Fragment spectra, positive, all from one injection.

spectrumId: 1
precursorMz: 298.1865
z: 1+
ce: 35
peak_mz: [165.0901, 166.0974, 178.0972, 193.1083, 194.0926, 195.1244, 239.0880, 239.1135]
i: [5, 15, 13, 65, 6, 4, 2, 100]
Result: Tentative composition C13H24N5O3+. Estimated probability 0.76. Observed at 690 s.
Candidates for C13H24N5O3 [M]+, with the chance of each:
- Diphthamide, C[N+](C)(C)C(CCc1nc(CC(N)C(=O)O)c[nH]1)C(N)=O, p=0.26
- none of these, p=0.74
Assigned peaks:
- m/z 239.1135 C10H15N4O3+ (loss of C3H9N)
- m/z 194.0926 C9H12N3O2+
- m/z 193.1083 C9H13N4O+
- m/z 178.0972 C9H12N3O+
- m/z 166.0974 C8H12N3O+

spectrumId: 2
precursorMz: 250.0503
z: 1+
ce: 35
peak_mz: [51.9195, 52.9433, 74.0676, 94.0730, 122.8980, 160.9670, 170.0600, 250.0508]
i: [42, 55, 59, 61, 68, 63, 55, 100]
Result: Ion formula C7H17KNO4S+; adduct and structure open. This ion alone may not settle the call. Much of the strong signal is not assigned to this ion. Observed at 690 s.

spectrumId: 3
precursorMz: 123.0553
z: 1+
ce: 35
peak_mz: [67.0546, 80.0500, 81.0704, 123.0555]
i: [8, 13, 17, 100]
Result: Ion formula C6H7N2O+; adduct and structure open. Likely class: Pyridines and derivatives. This scan alone may not settle the call. Estimated probability 0.98. Observed at 697 s.
Assigned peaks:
- m/z 123.0555 precursor
- m/z 80.0500 C5H6N+ (loss of HNCO)
- m/z 67.0546 C5H7+ (loss of CN2O)

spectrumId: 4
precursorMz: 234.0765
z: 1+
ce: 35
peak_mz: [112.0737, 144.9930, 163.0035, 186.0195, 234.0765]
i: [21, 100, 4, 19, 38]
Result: Tentatively C[N+](C)(CCO)CCCS(=O)(=O)[O-] (C7H17NO4S, [M+Na]+). Estimated probability 0.53. Observed at 697 s.
Candidates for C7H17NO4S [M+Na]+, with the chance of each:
- C[N+](C)(CCO)CCCS(=O)(=O)[O-], p=0.53
- none of these, p=0.47
Assigned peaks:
- m/z 234.0765 precursor
- m/z 144.9930 C3H6NaO3S+ (loss of C4H11NO)
- m/z 112.0737 C4H11NNaO+

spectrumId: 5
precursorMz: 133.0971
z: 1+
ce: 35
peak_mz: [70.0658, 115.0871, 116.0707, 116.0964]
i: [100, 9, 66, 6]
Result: Likely Ornithine, NCCCC(N)C(=O)O (C5H12N2O2, [M+H]+). Likely class: Carboxylic acids and derivatives. Estimated probability 0.83. Observed at 701 s.
Candidates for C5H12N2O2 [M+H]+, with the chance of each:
- Ornithine, NCCCC(N)C(=O)O, p=0.83
- none of these, p=0.17
Assigned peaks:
- m/z 116.0707 C5H10NO2+ (loss of NH3)
- m/z 115.0871 C5H11N2O+ (loss of H2O)
- m/z 70.0658 C4H8N+ (loss of CH5NO2)

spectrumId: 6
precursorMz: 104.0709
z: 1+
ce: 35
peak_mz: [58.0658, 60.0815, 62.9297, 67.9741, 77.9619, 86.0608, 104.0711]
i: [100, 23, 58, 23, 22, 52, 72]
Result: Ion C4H10NO2+, likely [M+H]+ of C4H9NO2; structure open. Estimated probability 0.82. Observed at 704 s.
Assigned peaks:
- m/z 104.0711 precursor
- m/z 86.0608 C4H8NO+ (loss of H2O)
- m/z 60.0815 C3H10N+ (loss of CO2)
- m/z 58.0658 C3H8N+ (loss of CH2O2)

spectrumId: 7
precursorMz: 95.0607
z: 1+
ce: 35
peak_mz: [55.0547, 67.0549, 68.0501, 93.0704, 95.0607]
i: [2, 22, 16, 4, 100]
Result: Ion C5H7N2+, likely [M+H]+ of C5H6N2; structure open. Observed at 705 s.

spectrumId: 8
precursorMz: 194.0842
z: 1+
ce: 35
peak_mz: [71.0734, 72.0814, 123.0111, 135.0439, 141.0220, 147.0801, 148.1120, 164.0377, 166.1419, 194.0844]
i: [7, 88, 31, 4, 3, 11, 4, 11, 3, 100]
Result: Tentative composition C7H16NO3S+. Estimated probability 0.77. Observed at 708 s.
Assigned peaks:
- m/z 194.0844 precursor
- m/z 164.0377 C5H10NO3S+ (loss of C2H6)
- m/z 123.0111 C3H7O3S+ (loss of C4H9N)
- m/z 72.0814 C4H10N+

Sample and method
Species: Mus musculus
Instrument: Thermo Q Exactive Orbitrap
Genotype: wild type
Method: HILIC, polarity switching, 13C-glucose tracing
Material: placenta
Sample: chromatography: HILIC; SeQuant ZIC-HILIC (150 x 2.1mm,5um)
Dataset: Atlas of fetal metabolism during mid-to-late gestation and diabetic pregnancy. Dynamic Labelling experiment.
